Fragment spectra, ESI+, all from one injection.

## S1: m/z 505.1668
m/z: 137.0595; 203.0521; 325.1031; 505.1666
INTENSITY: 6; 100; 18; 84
annotation: C8H9O2+; C6H12NaO6+; -; C23H30NaO11+ (precursor)
Interpretation: [M+Na]+ of C23H30O11; a weak lead is Hovetrichoside A, COc1cc(C(CO)C(OC2OC(CO)C(O)C(O)C2O)c2ccc(O)c(OC)c2)ccc1O or something close to it. Estimated probability 0.60. Elutes at 213 s.
Chance of each structure for C23H30O11 [M+Na]+: 0.60 Hovetrichoside A, COc1cc(C(CO)C(OC2OC(CO)C(O)C(O)C2O)c2ccc(O)c(OC)c2)ccc1O; 0.40 not listed

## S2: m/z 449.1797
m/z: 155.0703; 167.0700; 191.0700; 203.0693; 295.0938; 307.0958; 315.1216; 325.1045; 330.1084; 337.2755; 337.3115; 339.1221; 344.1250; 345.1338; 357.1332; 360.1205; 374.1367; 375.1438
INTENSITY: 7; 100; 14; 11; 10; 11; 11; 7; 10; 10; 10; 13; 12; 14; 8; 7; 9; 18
annotation: C8H11O3+; C9H11O3+; C11H11O3+; -; -; -; C18H19O5+; -; C18H18O6+•; -; -; C20H19O5+; C19H20O6+•; C19H21O6+; C20H21O6+ loss of C3H8O3; -; -; C20H23O7+ loss of C3H6O2
Interpretation: Best ion formula, uncertain: C23H29O9+. Estimated probability 0.84. Elutes at 237 s.

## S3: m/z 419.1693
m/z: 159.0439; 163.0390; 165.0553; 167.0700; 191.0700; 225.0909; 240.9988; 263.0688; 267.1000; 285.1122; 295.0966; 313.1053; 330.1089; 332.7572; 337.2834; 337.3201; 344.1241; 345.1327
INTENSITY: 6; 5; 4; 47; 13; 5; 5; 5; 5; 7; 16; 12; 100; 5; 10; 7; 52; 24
annotation: C10H7O2+; C9H7O3+; C9H9O3+; C9H11O3+; C11H11O3+; C15H13O2+; C9H5O8+; -; -; C17H17O4+; -; -; C18H18O6+•; -; -; -; C19H20O6+•; C19H21O6+ loss of C3H6O2
Interpretation: [M+H]+ of C22H26O8; a weak lead is syringaresinol, COc1cc(C2OCC3C(c4cc(OC)c(O)c(OC)c4)OCC23)cc(OC)c1O or something close to it. Estimated probability 0.60. Elutes at 237 s.
Chance of each structure for C22H26O8 [M+H]+: 0.39 syringaresinol, COc1cc(C2OCC3C(c4cc(OC)c(O)c(OC)c4)OCC23)cc(OC)c1O; 0.61 not listed

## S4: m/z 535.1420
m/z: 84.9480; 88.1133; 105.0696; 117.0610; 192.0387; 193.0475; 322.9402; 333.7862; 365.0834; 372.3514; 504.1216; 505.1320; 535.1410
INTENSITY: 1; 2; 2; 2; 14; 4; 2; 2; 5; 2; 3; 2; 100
annotation: -; -; C8H9+; -; C8H9NaO4+•; C8H10NaO4+; -; -; C15H18NaO9+; -; -; C22H26NaO12+ loss of CH2O; C23H28NaO13+ (precursor)
Interpretation: Likely formula C23H28O13 ([M+Na]+, ion C23H28NaO13+). Estimated probability 0.79. Elutes at 261 s.
Chance of each structure for C23H28O13 [M+Na]+: 0.34 COc1cc(C(=O)OCC2OC(Oc3cc(O)c(OC)c(OC)c3)C(O)C(O)C2O)cc(OC)c1O; 0.07 COc1cc(O)cc(OC)c1OC1OC(COC(=O)c2c(OC)cc(O)cc2OC)C(O)C(O)C1O; 0.07 COc1cc(C(=O)OCC2OC(Oc3c(OC)cc(O)cc3OC)C(O)C(O)C2O)cc(OC)c1O; 0.52 not listed

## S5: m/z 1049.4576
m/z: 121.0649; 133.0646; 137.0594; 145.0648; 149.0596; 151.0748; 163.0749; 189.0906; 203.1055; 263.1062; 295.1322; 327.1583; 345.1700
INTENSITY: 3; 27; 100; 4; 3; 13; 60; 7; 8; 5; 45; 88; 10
annotation: -; C9H9O+; C8H9O2+; C10H9O+; -; C9H11O2+; C10H11O2+; C12H13O2+; -; C18H15O2+; C19H19O3+; C20H23O4+; C20H25O5+
Interpretation: Best ion formula, uncertain: C52H73O22+. Estimated probability 0.89. Elutes at 272 s.
Chance of each structure for C26H36O11 [2M+H]+: 0.30 Secoisolariciresinol monoglucoside, COc1cc(CC(CO)C(COC2OC(CO)C(O)C(O)C2O)Cc2ccc(O)c(OC)c2)ccc1O; 0.03 COc1cc(CC(CO)C(CO)Cc2ccc(OC3OC(CO)C(O)C(O)C3O)c(OC)c2)ccc1O; 0.67 not listed

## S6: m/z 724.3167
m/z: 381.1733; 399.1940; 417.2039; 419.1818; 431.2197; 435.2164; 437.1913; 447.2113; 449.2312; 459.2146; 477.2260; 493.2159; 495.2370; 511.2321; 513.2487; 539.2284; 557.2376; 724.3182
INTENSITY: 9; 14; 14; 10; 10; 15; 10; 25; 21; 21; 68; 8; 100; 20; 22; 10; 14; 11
annotation: -; -; -; -; -; C27H31O5+; C18H31NO11+•; C20H33NO10+•; C28H33O5+; -; -; -; C29H35O7+; C29H35O8+; C29H37O8+; -; C30H37O10+; C35H50NO15+ (precursor)
Interpretation: Best ion formula, uncertain: C35H50NO15+. Estimated probability 0.81. Elutes at 292 s.

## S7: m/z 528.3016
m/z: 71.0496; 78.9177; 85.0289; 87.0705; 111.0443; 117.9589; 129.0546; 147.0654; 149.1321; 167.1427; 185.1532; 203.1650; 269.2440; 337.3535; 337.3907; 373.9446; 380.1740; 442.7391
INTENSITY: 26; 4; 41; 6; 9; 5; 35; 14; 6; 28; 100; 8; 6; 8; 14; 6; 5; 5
annotation: C4H7O+; -; C4H5O2+; -; C6H7O2+; -; C6H9O3+; C6H11O4+; C11H17+; C11H19O+; C11H21O2+; C11H23O3+; -; -; -; -; -; -
Interpretation: Likely formula C23H42O12 ([M+NH4]+, ion C23H46NO12+). Estimated probability 0.73. Elutes at 293 s.

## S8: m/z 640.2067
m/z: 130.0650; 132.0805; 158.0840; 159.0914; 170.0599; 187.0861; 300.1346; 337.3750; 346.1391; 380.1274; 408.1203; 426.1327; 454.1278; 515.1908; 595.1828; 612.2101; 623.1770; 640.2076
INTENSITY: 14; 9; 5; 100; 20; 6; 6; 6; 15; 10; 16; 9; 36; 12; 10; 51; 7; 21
annotation: C9H8N+; C9H10N+; -; C10H11N2+; -; C11H11N2O+; -; -; -; -; -; -; -; C24H28KN8O3+; C25H32KN8O5S+ loss of CH3NO; C25H35KN9O5S+ loss of CO; -; C26H35KN9O6S+ (precursor)
Interpretation: Best ion formula, uncertain: C26H35KN9O6S+. Estimated probability 0.51. Elutes at 298 s.

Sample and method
Source: Manihot esculenta
Acquired on: Orbitrap Fusion
Setting: botanical garden, adult live plants
Material: stem
Dataset: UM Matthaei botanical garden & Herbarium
Keywords: Plant peptides
Accession: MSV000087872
